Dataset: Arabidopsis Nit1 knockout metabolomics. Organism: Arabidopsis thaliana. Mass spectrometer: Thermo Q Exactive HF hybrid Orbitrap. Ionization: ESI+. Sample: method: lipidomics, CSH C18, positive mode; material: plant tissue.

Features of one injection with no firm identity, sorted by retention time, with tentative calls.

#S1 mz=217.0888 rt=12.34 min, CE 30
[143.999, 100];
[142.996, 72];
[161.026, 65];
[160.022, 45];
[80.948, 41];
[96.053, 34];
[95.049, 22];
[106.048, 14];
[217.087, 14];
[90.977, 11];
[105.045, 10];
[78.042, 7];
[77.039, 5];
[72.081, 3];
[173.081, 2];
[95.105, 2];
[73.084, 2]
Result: Mass differences fit C4H8 to 161.026. Low-mass fragments fit 95.049 C6H7O+. No formula scored well. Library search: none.

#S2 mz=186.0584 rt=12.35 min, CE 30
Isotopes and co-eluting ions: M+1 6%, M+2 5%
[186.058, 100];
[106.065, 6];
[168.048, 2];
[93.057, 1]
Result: Tentative composition C8H12NO2S+. The call may need more than this one scan.
Assigned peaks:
93.057 C6H7N+•
106.065 C7H8N+
168.048 C8H10NOS+
186.058 C8H12NO2S+ (precursor)

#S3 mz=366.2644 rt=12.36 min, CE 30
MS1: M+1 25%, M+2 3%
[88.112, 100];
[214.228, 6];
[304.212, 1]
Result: Ion formula C21H36NO4+; adduct and structure open. A better scan would help confirm this.
Assigned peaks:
88.112 C5H14N+

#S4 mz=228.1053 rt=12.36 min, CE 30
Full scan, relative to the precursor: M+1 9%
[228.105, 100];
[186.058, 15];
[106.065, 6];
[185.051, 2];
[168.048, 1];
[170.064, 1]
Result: Mass differences fit C3H6 to 186.058. Formula candidates: C11H18NO2S+ 0.82. Top candidate: [M+H]+ of C11H17NO2S. Under C11H18NO2S+: fragments: 186.058 C8H12NO2S+, 170.064 C8H12NOS+, 168.048 C8H10NOS+, 106.065 C7H8N+. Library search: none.

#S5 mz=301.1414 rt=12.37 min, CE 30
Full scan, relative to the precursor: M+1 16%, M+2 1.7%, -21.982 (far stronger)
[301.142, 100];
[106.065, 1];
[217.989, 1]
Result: Ion formula C16H22NaO4+; adduct and structure open. Another ion of the same compound would help confirm this.

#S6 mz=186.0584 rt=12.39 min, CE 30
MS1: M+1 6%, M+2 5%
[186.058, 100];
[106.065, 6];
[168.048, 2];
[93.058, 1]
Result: Tentative composition C8H12NO2S+. The call may need more than this one scan.
Assigned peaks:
93.058 C6H7N+•
106.065 C7H8N+
168.048 C8H10NOS+
186.058 C8H12NO2S+ (precursor)

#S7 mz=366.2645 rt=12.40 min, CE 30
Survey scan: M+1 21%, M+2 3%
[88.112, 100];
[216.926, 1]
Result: Ion formula C21H36NO4+; adduct and structure open. A better scan would help confirm this.
Assigned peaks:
88.112 C5H14N+

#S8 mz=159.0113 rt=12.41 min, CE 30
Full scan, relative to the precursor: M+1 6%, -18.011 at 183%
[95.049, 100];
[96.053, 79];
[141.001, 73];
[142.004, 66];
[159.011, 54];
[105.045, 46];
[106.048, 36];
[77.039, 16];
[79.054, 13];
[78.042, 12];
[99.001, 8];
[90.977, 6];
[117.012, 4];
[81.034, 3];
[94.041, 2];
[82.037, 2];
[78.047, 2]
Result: C6H6O3S, seen as [M+H]+; assigned to Benzenesulfonic acid, O=S(=O)(O)c1ccccc1.
